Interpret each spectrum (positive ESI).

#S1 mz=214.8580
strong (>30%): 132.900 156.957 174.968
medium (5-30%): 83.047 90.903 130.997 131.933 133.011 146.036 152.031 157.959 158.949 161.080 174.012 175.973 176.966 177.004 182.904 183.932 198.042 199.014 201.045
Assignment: Best ion formula, uncertain: C4HBrKOS+. A better scan would help confirm this. Much of the strong signal is not assigned to this ion. Observed at 24 s.

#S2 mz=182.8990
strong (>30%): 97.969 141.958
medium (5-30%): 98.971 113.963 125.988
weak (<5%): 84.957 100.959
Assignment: Reads as inorganic or metal-containing ion. Confidence 0.80. Observed at 24 s.

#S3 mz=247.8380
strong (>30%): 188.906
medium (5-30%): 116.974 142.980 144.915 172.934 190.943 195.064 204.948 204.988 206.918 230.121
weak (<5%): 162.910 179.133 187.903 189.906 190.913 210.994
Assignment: Reads as inorganic or metal-containing ion. Confidence 0.65. Observed at 25 s.

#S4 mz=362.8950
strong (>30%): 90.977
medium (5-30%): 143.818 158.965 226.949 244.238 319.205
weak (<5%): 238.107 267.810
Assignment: Reads as inorganic or metal-containing ion. Confidence 0.65. Observed at 27 s.

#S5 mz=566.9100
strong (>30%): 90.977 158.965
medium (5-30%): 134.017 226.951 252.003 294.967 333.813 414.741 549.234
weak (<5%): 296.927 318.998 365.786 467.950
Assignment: Reads as inorganic or metal-containing ion. Confidence 0.65. Observed at 28 s.

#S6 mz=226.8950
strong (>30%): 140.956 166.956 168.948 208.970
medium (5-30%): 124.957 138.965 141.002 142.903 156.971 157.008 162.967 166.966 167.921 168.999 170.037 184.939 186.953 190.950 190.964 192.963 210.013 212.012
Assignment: Reads as inorganic or metal-containing ion. Confidence 0.65. Observed at 29 s.

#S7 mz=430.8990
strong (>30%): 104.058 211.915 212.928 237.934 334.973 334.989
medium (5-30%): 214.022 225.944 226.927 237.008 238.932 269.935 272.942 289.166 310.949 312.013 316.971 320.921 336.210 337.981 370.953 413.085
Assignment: Reads as inorganic or metal-containing ion. A better scan would help confirm this. Confidence 0.77. Observed at 30 s.

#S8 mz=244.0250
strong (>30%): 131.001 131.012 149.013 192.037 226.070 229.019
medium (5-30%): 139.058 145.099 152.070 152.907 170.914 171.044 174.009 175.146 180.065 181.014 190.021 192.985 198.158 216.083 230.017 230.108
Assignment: Best ion formula, uncertain: C8H4FN5NaO2+. Observed at 32 s.

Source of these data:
Organism or sample type: Lecanicillium psalliotae
Instrument: Xevo TQ MS
Strain: H35
Medium: brown rice
Study: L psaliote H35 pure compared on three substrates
